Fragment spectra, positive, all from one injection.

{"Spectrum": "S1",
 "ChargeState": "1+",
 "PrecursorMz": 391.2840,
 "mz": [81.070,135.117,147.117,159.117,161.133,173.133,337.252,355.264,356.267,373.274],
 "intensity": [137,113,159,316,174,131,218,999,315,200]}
[M+H-H2O]+ of C24H40O5; probably cholic acid, CC(CCC(=O)O)C1CCC2C3C(O)CC4CC(O)CCC4(C)C3CC(O)C12C or a near isomer. Class: Steroids and steroid derivatives. Observed at 235 s.
Peak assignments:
373.274 C24H37O3+ (H2O lost)
355.264 C24H35O2+ (2 H2O lost)
337.252 C24H33O+ (3 H2O lost)
173.133 C13H17+
161.133 C12H17+
159.117 C12H15+
147.117 C11H15+
135.117 C10H15+
81.070 C6H9+
Ranked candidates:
cholic acid, CC(CCC(=O)O)C1CCC2C3C(O)CC4CC(O)CCC4(C)C3CC(O)C12C as [M+H-H2O]+: 35%
CC(CCC(=O)O)C1CCC2C3CCC4CC(O)CCC4(C)C34OC4CC12C as [M+H]+: 4%
3beta-Hydroxy-11-oxo-5beta-cholan-24-oic Acid, CC(CCC(=O)O)C1CCC2C3CCC4CC(O)CCC4(C)C3C(=O)CC12C as [M+H]+: 4%
CC(CCC(=O)O)C1CCC2C3C(O)CC4CC(O)CCC4(C)C3C(O)CC12C as [M+H-H2O]+: 4%
3alpha,12alpha,15alpha-Trihydroxy-5beta-cholan-24-oic Acid, CC(CCC(=O)O)C1CC(O)C2C3CCC4CC(O)CCC4(C)C3CC(O)C12C as [M+H-H2O]+: 4%
none of these: 49%

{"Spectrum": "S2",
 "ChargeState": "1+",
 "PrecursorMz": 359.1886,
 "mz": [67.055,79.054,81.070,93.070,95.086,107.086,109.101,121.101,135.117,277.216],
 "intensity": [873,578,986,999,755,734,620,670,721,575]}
Small ions: 135.117 C10H15+, 109.101 C8H13+, 107.086 C8H11+, 95.086 C7H11+, 93.070 C7H9+, 81.070 C6H9+, 79.054 C6H7+, 67.055 C5H7+. Candidate ion formulas, none certain: C18H31O5S+ (100% of fragment height). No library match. Observed at 236 s.

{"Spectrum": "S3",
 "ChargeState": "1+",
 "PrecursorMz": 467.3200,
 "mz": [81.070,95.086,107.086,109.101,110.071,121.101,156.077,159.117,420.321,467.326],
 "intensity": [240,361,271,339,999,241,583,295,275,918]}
Small ions: 159.117 C12H15+, 109.101 C8H13+, 107.086 C8H11+, 95.086 C7H11+, 81.070 C6H9+. No formula scored well. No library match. Observed at 236 s.

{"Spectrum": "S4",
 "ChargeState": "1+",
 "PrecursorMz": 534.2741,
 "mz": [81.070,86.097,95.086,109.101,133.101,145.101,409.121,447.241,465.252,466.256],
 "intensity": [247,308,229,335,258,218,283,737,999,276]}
Best ion formula, uncertain: C22H40N5O10+. This spectrum alone may not be enough to confirm it. Observed at 236 s.
Peak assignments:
465.252 C19H37N4O9+ (C3H3NO lost)
145.101 C11H13+
133.101 C10H13+
109.101 C8H13+
95.086 C7H11+
86.097 C5H12N+
81.070 C6H9+

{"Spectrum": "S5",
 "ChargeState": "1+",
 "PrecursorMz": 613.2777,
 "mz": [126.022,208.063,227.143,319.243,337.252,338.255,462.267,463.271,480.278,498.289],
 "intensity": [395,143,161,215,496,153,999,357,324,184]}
[M+NH4]+ of C26H45NO10S2; a weak lead is 3-Sulfocholyltaurine, CC(CCC(=O)NCCS(=O)(=O)O)C1CCC2C3C(O)CC4CC(OS(=O)(=O)O)CCC4(C)C3CC(O)C12C or something close to it. Observed at 237 s.
Peak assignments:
498.289 C23H48NO6S2+
227.143 C16H19O+
208.063 C7H14NO4S+
126.022 C2H8NO3S+
Ranked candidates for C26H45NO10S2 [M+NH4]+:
3-Sulfocholyltaurine, CC(CCC(=O)NCCS(=O)(=O)O)C1CCC2C3C(O)CC4CC(OS(=O)(=O)O)CCC4(C)C3CC(O)C12C: 28%
CC(CCC(=O)NCCS(=O)(=O)O)C1CCC2C3C(OS(=O)(=O)O)CC4CC(O)CCC4(C)C3CC(O)C12C: 14%
CC(CCC(=O)NCCS(=O)(=O)O)C1CCC2C3C(O)CC4CC(O)CCC4(C)C3CC(OS(=O)(=O)O)C12C (in silico): 3%
none of these: 55%

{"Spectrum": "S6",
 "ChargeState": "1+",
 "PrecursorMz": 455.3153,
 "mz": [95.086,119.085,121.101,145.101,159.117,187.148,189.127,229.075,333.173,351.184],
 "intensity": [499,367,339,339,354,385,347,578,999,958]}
Best ion formula, uncertain: C29H43O4+. Another ion of the same compound would help confirm this. Observed at 238 s.
Peak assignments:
189.127 C13H17O+
187.148 C14H19+
159.117 C12H15+
145.101 C11H13+
119.085 C9H11+
95.086 C7H11+

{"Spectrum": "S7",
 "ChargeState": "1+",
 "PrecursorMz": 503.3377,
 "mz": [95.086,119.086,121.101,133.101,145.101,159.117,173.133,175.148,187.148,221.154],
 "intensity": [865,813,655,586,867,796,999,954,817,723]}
[M+H]+ of C30H46O6; a weak lead is ilexgeninA, CC1CCC2(C(=O)O)CCC3(C)C(=CCC4C5(C)CCC(O)C(C)(C(=O)O)C5CCC43C)C2C1(C)O or something close to it. Observed at 238 s.
Peak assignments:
221.154 C14H21O2+
187.148 C14H19+
175.148 C13H19+
173.133 C13H17+
159.117 C12H15+
145.101 C11H13+
133.101 C10H13+
119.086 C9H11+
95.086 C7H11+

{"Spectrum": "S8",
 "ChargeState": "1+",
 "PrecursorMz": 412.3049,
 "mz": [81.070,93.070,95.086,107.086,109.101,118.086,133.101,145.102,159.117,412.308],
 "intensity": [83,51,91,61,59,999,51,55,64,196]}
Best ion formula, uncertain: C23H42NO5+. Observed at 239 s.
Peak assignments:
412.308 C23H42NO5+ (precursor)
159.117 C12H15+
145.102 C11H13+
133.101 C10H13+
118.086 C5H12NO2+
109.101 C8H13+
107.086 C8H11+
95.086 C7H11+
93.070 C7H9+
81.070 C6H9+

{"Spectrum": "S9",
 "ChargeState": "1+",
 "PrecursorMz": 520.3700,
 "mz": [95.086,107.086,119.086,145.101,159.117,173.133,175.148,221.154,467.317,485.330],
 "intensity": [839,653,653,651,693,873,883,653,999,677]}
Small ions: 173.133 C13H17+, 159.117 C12H15+, 145.101 C11H13+, 119.086 C9H11+, 107.086 C8H11+, 95.086 C7H11+. Candidate ion formulas, none certain: C27H54NO6S+ (100% of fragment height). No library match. Observed at 239 s.

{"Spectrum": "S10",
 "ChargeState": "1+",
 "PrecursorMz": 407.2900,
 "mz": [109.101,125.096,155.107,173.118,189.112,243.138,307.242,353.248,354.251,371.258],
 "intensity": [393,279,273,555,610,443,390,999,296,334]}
Small ions: 109.101 C8H13+. No formula scored well. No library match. Observed at 240 s.

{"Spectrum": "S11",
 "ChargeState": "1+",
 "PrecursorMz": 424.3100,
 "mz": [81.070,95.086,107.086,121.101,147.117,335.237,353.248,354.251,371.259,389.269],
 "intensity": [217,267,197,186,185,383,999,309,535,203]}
Small ions: 147.117 C11H15+, 107.086 C8H11+, 95.086 C7H11+, 81.070 C6H9+. No formula scored well. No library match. Observed at 241 s.

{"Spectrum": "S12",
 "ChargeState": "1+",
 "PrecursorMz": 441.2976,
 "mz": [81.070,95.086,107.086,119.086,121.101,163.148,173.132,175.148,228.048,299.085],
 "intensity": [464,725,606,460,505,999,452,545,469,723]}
Small ions: 163.148 C12H19+, 119.086 C9H11+, 107.086 C8H11+, 95.086 C7H11+, 81.070 C6H9+. No formula scored well. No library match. Observed at 241 s.

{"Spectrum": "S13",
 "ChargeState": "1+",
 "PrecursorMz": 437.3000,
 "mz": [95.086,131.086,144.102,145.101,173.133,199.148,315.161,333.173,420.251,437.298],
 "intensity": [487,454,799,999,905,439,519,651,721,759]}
Candidate ion formulas, none certain: C24H41N2O5+ (78% of fragment height). Top candidate: [M+H]+ of C24H40N2O5. Under C24H41N2O5+: fragments: 199.148 C15H19+, 173.133 C13H17+, 145.101 C11H13+, 144.102 C7H14NO2+, 131.086 C10H11+, 95.086 C7H11+. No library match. Observed at 241 s.

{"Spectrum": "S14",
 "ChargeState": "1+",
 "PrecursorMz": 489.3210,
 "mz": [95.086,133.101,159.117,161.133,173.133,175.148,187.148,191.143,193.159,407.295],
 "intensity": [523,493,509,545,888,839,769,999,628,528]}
Small ions: 173.133 C13H17+, 161.133 C12H17+, 159.117 C12H15+, 133.101 C10H13+, 95.086 C7H11+. No formula scored well. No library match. Observed at 241 s.

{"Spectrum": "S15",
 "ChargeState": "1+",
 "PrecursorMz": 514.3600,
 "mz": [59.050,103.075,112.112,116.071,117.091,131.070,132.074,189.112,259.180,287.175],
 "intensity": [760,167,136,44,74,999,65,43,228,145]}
Ion C24H52NO10+, likely [M+NH4]+ of C24H48O10; structure open. Observed at 242 s.
Peak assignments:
189.112 C9H17O4+
131.070 C6H11O3+
117.091 C6H13O2+
103.075 C5H11O2+
59.050 C3H7O+
Ranked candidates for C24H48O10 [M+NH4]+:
CC(O)COC(C)COC(C)COC(C)COC(C)COC(C)COC(C)COC(C)C(=O)O (in silico): 12%
CC(O)COC(C)COC(C)COC(C)COC(C)COC(C)COC(C)COCCC(=O)O: 5%
CC(O)COC(C)COC(C)COC(C)C(=O)OC(C)COC(C)COC(C)COC(C)CO: 3%
none of these: 80%

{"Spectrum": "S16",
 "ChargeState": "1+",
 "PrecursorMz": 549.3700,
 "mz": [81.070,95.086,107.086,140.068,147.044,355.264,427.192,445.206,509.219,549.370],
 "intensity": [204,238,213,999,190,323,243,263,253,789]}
Small ions: 107.086 C8H11+, 95.086 C7H11+, 81.070 C6H9+. No formula scored well. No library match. Observed at 242 s.

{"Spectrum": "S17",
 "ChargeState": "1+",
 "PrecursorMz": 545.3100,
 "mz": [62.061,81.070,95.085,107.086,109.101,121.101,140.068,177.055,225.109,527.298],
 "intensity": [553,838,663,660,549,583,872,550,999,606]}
Losses from the precursor: H2O to 527.298. Small ions: 109.101 C8H13+, 107.086 C8H11+, 95.085 C7H11+, 81.070 C6H9+, 62.061 C2H8NO+. No formula scored well. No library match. Observed at 243 s.

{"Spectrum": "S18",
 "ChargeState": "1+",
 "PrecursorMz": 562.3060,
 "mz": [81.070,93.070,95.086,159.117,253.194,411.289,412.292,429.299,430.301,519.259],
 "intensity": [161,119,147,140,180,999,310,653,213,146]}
Ion C27H48NO9S+, likely [M+NH4]+ of C27H44O9S; structure open. Observed at 245 s.

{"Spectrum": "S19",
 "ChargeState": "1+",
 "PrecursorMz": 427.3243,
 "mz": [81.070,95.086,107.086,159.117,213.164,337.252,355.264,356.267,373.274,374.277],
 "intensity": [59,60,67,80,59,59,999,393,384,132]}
[M+NH4]+ of C24H40O5; best candidate, uncertain: Muricholic acid, CC(CCC(=O)O)C1CCC2C3C(O)C(O)C4CC(O)CCC4(C)C3CCC12C. The selected precursor is its M+1 isotope peak. Observed at 245 s.

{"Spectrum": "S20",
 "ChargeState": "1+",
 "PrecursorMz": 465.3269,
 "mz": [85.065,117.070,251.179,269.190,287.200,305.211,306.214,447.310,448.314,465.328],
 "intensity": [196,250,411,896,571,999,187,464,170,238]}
Small ions: 117.070 C9H9+. No formula scored well. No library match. Observed at 245 s.

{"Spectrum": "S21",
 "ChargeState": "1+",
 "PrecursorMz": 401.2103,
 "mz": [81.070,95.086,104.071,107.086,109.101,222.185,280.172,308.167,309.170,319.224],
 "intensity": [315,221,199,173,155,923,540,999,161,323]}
Ion C19H33N2O5S+, likely [M+H]+ of C19H32N2O5S; structure open. Observed at 246 s.
Peak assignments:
319.224 C15H31N2O5+ (C4H2S lost)
308.167 C17H26NO2S+ (C2H7NO3 lost)
280.172 C16H26NOS+
222.185 C14H24NO+
109.101 C8H13+
107.086 C8H11+
104.071 C4H10NO2+
95.086 C7H11+
81.070 C6H9+

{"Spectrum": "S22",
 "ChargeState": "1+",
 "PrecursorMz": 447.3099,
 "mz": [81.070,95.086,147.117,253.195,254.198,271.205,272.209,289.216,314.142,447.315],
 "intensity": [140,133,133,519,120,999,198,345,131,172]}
Ion C27H43O5+, likely [M+H]+ of C27H42O5; structure open. Observed at 246 s.
Peak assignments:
447.315 C27H43O5+ (precursor)
289.216 C19H29O2+
271.205 C19H27O+
253.195 C19H25+
147.117 C11H15+
95.086 C7H11+
81.070 C6H9+

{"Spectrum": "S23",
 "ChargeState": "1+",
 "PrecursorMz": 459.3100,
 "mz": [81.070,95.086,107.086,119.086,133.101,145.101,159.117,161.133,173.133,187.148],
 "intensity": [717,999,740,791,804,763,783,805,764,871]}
Small ions: 173.133 C13H17+, 161.133 C12H17+, 159.117 C12H15+, 145.101 C11H13+, 133.101 C10H13+, 119.086 C9H11+, 107.086 C8H11+, 95.086 C7H11+, 81.070 C6H9+. No formula scored well. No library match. Observed at 246 s.

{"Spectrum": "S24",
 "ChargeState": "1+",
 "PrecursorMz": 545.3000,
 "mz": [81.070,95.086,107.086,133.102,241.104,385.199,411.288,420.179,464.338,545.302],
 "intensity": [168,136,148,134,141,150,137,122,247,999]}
Small ions: 133.102 C10H13+, 107.086 C8H11+, 95.086 C7H11+, 81.070 C6H9+. No formula scored well. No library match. Observed at 247 s.

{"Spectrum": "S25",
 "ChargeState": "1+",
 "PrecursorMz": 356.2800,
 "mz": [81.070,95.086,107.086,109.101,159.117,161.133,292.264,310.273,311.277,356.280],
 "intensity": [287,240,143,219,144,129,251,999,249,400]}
Ion C20H38NO4+, likely [M+H]+ of C20H37NO4; structure open. A better scan would help confirm this. Observed at 248 s.
Peak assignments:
356.280 C20H38NO4+ (precursor)
310.273 C19H36NO2+ (CH2O2 lost)
292.264 C19H34NO+ (CH2O2 + H2O lost)
161.133 C12H17+
159.117 C12H15+
109.101 C8H13+
107.086 C8H11+
95.086 C7H11+
81.070 C6H9+
Ranked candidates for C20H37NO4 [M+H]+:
18-(carboxymethylamino)octadec-9-enoic acid, O=C(O)CCCCCCCC=CCCCCCCCCNCC(=O)O: 5%
NC(CCCCCCCCC=CCCCCCCCC(=O)O)C(=O)O (in silico): 5%
none of these: 90%

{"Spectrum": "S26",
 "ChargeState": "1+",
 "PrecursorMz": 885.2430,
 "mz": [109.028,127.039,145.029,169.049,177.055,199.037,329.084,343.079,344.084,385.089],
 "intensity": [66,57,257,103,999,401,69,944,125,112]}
[M+Na]+ of C40H46O21; a weak lead is COc1cc(C=CC(=O)OCC2OC(COC(C)=O)(OC3OC(COC(C)=O)C(O)C(OC(C)=O)C3OC(C)=O)C(OC(=O)C=Cc3ccc(O)c(OC)c3)C2O)ccc1O or something close to it. Class: Carboxylic acids and derivatives. Observed at 249 s.
Peak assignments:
199.037 C10H8NaO3+
177.055 C10H9O3+
169.049 C8H9O4+
145.029 C9H5O2+
127.039 C6H7O3+
109.028 C6H5O2+
Ranked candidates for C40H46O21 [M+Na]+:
COc1cc(C=CC(=O)OCC2OC(COC(C)=O)(OC3OC(COC(C)=O)C(OC(C)=O)C(O)C3OC(C)=O)C(OC(=O)C=Cc3ccc(O)c(OC)c3)C2O)ccc1O: 30%
COc1cc(C=CC(=O)OCC2OC(COC(C)=O)(OC3OC(COC(C)=O)C(O)C(OC(C)=O)C3OC(C)=O)C(OC(=O)C=Cc3ccc(O)c(OC)c3)C2O)ccc1O: 19%
COc1cc(C=CC(=O)OCC2OC(COC(C)=O)(OC3OC(COC(C)=O)C(OC(C)=O)C(OC(C)=O)C3O)C(OC(=O)C=Cc3ccc(O)c(OC)c3)C2O)ccc1O: 12%
COc1cc(C=CC(=O)OCC2OC(CO)(OC3OC(COC(C)=O)C(OC(C)=O)C(OC(C)=O)C3OC(C)=O)C(OC(=O)C=Cc3ccc(O)c(OC)c3)C2O)ccc1O: 6%
none of these: 33%

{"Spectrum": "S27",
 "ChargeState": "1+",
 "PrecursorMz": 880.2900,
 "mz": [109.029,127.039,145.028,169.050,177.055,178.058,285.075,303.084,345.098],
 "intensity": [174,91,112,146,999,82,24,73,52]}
[M+NH4]+ of C40H46O21; a weak lead is COc1cc(C=CC(=O)OCC2OC(COC(C)=O)(OC3OC(COC(C)=O)C(O)C(OC(C)=O)C3OC(C)=O)C(OC(=O)C=Cc3ccc(O)c(OC)c3)C2O)ccc1O or something close to it. Class: Carboxylic acids and derivatives. Observed at 250 s.
Peak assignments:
345.098 C18H17O7+
303.084 C16H15O6+
177.055 C10H9O3+
169.050 C8H9O4+
145.028 C9H5O2+
127.039 C6H7O3+
109.029 C6H5O2+
Ranked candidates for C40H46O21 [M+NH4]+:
COc1cc(C=CC(=O)OCC2OC(COC(C)=O)(OC3OC(COC(C)=O)C(OC(C)=O)C(O)C3OC(C)=O)C(OC(=O)C=Cc3ccc(O)c(OC)c3)C2O)ccc1O: 30%
COc1cc(C=CC(=O)OCC2OC(COC(C)=O)(OC3OC(COC(C)=O)C(O)C(OC(C)=O)C3OC(C)=O)C(OC(=O)C=Cc3ccc(O)c(OC)c3)C2O)ccc1O: 19%
COc1cc(C=CC(=O)OCC2OC(COC(C)=O)(OC3OC(COC(C)=O)C(OC(C)=O)C(OC(C)=O)C3O)C(OC(=O)C=Cc3ccc(O)c(OC)c3)C2O)ccc1O: 9%
none of these: 42%

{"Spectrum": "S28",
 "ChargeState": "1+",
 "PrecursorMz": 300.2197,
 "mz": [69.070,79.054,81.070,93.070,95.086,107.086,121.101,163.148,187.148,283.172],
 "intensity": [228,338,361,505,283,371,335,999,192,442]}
Small ions: 163.148 C12H19+, 107.086 C8H11+, 95.086 C7H11+, 93.070 C7H9+, 81.070 C6H9+, 79.054 C6H7+, 69.070 C5H9+. No formula scored well. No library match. Observed at 251 s.

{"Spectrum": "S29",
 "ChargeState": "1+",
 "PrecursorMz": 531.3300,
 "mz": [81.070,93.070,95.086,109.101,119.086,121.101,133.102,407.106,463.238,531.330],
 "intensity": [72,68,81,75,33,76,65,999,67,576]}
Small ions: 133.102 C10H13+, 109.101 C8H13+, 95.086 C7H11+, 93.070 C7H9+, 81.070 C6H9+. No formula scored well. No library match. Observed at 251 s.

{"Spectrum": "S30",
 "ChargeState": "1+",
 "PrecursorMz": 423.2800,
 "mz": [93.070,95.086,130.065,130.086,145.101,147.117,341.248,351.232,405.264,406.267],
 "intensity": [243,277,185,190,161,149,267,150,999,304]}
Small ions: 147.117 C11H15+, 145.101 C11H13+, 130.065 C9H8N+, 95.086 C7H11+, 93.070 C7H9+. Commonly read as 130.065 (indole methylene), though other structures fit. No formula scored well. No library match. Observed at 252 s.

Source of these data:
Organism: Mus musculus
MS platform: Q Exactive
Preparation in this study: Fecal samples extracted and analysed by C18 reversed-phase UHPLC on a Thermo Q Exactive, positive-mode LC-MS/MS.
Treatment: control (no sleep disruption)
Material: feces
Method: C18 RP UHPLC, Q Exactive, positive mode
Latitude and longitude as deposited: 42.06 N, 87.67 W
Strain: C57BL/6N
Medium: regular chow diet
Time: day 4 of sleep disruption
Study: ONR MouseStudy
